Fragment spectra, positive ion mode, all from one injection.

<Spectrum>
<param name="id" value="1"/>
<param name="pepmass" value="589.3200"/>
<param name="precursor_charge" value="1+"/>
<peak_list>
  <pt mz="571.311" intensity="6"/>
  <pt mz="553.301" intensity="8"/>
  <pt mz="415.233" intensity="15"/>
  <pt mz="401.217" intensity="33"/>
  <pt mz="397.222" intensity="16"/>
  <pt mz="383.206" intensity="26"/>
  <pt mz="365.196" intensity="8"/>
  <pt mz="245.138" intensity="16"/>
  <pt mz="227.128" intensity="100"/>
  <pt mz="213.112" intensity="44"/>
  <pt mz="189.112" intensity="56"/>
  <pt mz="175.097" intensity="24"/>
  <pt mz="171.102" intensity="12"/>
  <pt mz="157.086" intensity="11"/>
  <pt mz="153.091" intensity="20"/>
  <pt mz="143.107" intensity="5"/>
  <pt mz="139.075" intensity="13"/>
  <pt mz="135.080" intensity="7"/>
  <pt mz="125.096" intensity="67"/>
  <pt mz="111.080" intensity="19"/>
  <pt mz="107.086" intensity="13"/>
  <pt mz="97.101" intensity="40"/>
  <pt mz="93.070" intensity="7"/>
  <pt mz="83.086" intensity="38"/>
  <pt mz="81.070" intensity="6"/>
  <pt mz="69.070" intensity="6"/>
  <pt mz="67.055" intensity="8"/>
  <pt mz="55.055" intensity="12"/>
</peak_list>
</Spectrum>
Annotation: Tentative composition C29H49O12+. RT = 4.7 min.
Fragment ions: 55.055 = C4H7+ | 67.055 = C5H7+ | 69.070 = C5H9+ | 81.070 = C6H9+ | 83.086 = C6H11+ | 93.070 = C7H9+ | 97.101 = C7H13+ | 107.086 = C8H11+ | 111.080 = C7H11O+ | 135.080 = C9H11O+ | 139.075 = C8H11O2+ | 143.107 = C8H15O2+ | 153.091 = C9H13O2+ | 157.086 = C8H13O3+ | 171.102 = C9H15O3+ | 175.097 = C8H15O4+ | 189.112 = C9H17O4+ | 213.112 = C11H17O4+ | 227.128 = C12H19O4+ | 245.138 = C12H21O5+ | 365.196 = C20H29O6+ | 383.206 = C20H31O7+ | 397.222 = C21H33O7+ | 401.217 = C20H33O8+ | 415.233 = C21H35O8+ | 553.301 = C29H45O10+ loss of 2 H2O | 571.311 = C29H47O11+ loss of H2O

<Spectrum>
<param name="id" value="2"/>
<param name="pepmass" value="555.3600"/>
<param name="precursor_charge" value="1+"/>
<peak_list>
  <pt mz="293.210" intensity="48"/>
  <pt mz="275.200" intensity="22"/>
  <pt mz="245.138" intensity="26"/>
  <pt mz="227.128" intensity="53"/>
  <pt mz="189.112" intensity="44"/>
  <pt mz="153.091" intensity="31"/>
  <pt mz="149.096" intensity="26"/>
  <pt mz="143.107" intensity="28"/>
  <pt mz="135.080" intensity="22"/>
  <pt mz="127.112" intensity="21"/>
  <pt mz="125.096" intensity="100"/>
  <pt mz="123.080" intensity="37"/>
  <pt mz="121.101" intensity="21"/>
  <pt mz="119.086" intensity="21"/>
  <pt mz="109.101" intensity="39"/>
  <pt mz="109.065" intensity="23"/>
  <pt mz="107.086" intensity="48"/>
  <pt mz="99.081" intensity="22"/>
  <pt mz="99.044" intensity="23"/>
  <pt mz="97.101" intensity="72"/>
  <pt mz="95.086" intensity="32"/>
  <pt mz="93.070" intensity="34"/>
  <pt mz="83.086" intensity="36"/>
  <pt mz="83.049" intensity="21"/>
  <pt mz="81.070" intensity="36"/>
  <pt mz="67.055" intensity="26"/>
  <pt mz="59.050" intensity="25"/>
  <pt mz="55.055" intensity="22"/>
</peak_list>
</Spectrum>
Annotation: Low-mass fragments fit 119.086 C9H11+, 109.101 C8H13+, 107.086 C8H11+, 99.081 C6H11O+, 97.101 C7H13+, 95.086 C7H11+, 93.070 C7H9+, 83.086 C6H11+, 83.049 C5H7O+, 81.070 C6H9+, 67.055 C5H7+, 59.050 C3H7O+, 55.055 C4H7+. RT = 4.7 min

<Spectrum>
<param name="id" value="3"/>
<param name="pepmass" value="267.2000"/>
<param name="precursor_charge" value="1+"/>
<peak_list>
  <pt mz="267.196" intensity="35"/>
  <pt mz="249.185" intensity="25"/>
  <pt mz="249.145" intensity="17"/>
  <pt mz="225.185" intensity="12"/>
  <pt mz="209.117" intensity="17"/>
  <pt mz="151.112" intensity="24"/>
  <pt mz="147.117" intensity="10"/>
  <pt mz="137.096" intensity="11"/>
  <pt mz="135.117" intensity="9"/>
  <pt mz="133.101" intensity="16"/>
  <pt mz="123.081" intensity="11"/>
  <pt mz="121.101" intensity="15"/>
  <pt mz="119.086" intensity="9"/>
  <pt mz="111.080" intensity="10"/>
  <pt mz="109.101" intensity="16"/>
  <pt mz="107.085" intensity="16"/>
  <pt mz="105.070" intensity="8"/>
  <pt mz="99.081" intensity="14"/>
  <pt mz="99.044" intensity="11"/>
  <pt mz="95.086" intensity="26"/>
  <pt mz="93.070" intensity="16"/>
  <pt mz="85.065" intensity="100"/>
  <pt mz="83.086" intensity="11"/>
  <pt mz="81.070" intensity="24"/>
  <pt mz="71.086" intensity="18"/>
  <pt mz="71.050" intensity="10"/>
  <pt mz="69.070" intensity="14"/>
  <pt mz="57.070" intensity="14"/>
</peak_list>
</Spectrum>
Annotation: Low-mass fragments fit 57.070 C4H9+. RT = 4.7 min

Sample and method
Organism: Homo sapiens
Acquired on: Q Exactive
Preparation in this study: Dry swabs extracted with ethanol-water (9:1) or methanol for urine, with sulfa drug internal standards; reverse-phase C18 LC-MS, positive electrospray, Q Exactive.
This injection: method: C18 positive ESI, Q Exactive; extract: ethanol-water (9:1); clinical group: healthy; material: anal region
Project: Amerindians UrbanizationGradient
MassIVE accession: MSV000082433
